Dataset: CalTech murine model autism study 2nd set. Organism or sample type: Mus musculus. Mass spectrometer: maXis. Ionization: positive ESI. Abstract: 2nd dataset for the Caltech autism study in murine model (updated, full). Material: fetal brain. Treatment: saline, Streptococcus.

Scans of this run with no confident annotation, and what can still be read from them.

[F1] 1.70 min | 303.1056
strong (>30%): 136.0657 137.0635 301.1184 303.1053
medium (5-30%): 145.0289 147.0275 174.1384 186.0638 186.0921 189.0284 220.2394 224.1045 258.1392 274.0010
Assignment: No confident formula. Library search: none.

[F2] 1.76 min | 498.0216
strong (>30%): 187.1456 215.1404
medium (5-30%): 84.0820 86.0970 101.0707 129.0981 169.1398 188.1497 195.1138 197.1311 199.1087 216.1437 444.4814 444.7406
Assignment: Low-mass fragments fit 101.0707 C4H9N2O+, 86.0970 C5H12N+, 84.0820 C5H10N+. Candidate ion formulas, none certain: C16H22BrKN5O4S+ (67% of fragment height). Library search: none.

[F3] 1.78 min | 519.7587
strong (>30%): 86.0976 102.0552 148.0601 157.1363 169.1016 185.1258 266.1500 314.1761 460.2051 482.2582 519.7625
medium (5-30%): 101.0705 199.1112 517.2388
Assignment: Low-mass fragments fit 102.0552 C4H8NO2+, 101.0705 C4H9N2O+, 86.0976 C5H12N+. Often a marker: 86.0976 (leucine or isoleucine immonium); isomers are possible. No confident formula. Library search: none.

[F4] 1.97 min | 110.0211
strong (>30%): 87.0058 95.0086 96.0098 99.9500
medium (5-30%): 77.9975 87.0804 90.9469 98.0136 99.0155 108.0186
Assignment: Reads as magnesium adduct ion (MgC2H4N3O+). A better scan would help confirm this.

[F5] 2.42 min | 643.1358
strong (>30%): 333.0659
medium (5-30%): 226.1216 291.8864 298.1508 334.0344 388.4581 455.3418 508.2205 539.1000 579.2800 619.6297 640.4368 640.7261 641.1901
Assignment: Likely Sulfadimethoxine, COc1cc(NS(=O)(=O)c2ccc(N)cc2)nc(OC)n1 (C12H14N4O4S, [2M+Na]+). Likely class: Benzene and substituted derivatives. This ion alone may not settle the call.

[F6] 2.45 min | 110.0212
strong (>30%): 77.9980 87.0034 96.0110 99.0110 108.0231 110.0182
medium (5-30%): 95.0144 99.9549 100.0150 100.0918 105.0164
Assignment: Reads as magnesium adduct ion (MgC2H4N3O+). A better scan would help confirm this.

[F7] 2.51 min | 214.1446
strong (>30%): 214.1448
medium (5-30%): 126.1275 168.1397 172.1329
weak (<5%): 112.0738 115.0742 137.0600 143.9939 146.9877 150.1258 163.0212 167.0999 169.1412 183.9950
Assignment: Likely formula C11H19NO3 ([M+H]+, ion C11H20NO3+). Likely class: Carboxylic acids and derivatives.
Peak assignments: m/z 115.0742 C6H11O2+ loss of C5H9NO; m/z 126.1275 C8H16N+ loss of C3H4O3; m/z 137.0600 C8H9O2+ loss of C3H11NO; m/z 168.1397 C10H18NO+ loss of CH2O2; m/z 172.1329 C9H18NO2+ loss of C2H2O; m/z 214.1448 C11H20NO3+ precursor

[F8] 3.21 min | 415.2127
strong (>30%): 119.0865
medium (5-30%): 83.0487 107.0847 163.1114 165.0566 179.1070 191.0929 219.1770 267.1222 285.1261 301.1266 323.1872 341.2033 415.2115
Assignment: Tentative composition C24H31O6+.
Peak assignments: m/z 83.0487 C5H7O+; m/z 107.0847 C8H11+; m/z 119.0865 C9H11+; m/z 163.1114 C11H15O+; m/z 165.0566 C9H9O3+; m/z 179.1070 C11H15O2+; m/z 191.0929 C8H15O5+; m/z 219.1770 C15H23O+; m/z 267.1222 C14H19O5+; m/z 285.1261 C21H17O+; m/z 301.1266 C21H17O2+; m/z 323.1872 C18H27O5+ loss of C6H4O; m/z 415.2115 C24H31O6+ precursor
